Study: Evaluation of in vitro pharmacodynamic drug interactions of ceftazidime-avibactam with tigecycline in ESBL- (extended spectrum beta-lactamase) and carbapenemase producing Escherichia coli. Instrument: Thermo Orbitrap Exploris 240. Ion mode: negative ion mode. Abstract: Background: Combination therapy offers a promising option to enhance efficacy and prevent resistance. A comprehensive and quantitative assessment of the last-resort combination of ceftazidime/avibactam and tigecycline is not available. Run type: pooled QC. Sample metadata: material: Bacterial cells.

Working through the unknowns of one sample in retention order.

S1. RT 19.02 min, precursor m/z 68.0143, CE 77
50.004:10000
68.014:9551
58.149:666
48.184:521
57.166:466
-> Ion C3H2NO-, likely [M-H]- of C3H3NO; structure open. This scan alone may not settle the call. Estimated probability 0.85.
Peaks:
50.004 = C3N-
68.014 = C3H2NO- precursor

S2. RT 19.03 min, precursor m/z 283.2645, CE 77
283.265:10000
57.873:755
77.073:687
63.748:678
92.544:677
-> Composition C18H35O2-; not identified further. This scan alone may not settle the call.

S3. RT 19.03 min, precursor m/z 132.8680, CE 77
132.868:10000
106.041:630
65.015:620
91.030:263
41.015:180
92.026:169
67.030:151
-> No confident formula. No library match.

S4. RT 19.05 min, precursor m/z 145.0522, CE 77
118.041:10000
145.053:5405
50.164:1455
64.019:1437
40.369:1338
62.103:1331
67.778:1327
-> Ion C7H5N4-, likely [M-H]- of C7H6N4; structure open. Estimated probability 0.98.
Peaks:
64.019 = C4H2N-
118.041 = C6H4N3-
145.053 = C7H5N4- precursor

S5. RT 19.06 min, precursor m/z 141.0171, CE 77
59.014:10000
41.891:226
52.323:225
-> Composition C4H6NaO4-; not identified further. Another ion of the same compound would help confirm this. Estimated probability 0.90.
Peaks:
59.014 = C2H3O2-

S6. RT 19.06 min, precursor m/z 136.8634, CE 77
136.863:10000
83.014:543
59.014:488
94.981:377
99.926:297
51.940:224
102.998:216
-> Likely inorganic or metal-containing ion. This scan alone may not settle the call. Estimated probability 0.78.

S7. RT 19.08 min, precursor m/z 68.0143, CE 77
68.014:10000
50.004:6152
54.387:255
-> Ion C3H2NO-, likely [M-H]- of C3H3NO; structure open. This scan alone may not settle the call. Estimated probability 0.85.
Peaks:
50.004 = C3N-
68.014 = C3H2NO- precursor

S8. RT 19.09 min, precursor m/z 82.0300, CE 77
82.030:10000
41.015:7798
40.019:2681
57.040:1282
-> Best ion formula, uncertain: C4H4NO-. This scan alone may not settle the call.

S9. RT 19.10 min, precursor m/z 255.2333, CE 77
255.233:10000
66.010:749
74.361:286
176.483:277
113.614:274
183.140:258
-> Best ion formula, uncertain: C16H31O2-.

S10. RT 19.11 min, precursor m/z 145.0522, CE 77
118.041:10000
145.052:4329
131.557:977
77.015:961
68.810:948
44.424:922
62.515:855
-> Ion C7H5N4-, likely [M-H]- of C7H6N4; structure open. Estimated probability 0.99.
Peaks:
77.015 = C4HN2-
118.041 = C6H4N3-
145.052 = C7H5N4- precursor

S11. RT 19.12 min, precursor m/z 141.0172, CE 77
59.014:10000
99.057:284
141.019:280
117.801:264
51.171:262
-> Best ion formula, uncertain: C4H6NaO4-. Another ion of the same compound would help confirm this. Estimated probability 0.79.
Peaks:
59.014 = C2H3O2-

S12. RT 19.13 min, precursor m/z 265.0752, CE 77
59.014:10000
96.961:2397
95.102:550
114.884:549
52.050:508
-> Best ion formula, uncertain: C10H17O6S-. Estimated probability 0.89.
Peaks:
59.014 = C2H3O2-
96.961 = HO4S-

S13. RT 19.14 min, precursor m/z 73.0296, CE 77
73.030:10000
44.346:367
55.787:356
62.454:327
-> Best ion formula, uncertain: C3H5O2-. This scan alone may not settle the call.

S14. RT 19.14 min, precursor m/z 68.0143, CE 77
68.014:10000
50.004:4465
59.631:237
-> Ion C3H2NO-, likely [M-H]- of C3H3NO; structure open. This scan alone may not settle the call. Estimated probability 0.86.
Peaks:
50.004 = C3N-
68.014 = C3H2NO- precursor

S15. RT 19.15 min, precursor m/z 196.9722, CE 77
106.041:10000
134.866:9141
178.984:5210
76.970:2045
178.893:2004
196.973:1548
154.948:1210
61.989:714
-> Likely inorganic or metal-containing ion. Estimated probability 0.80. The spectrum may be mixed.
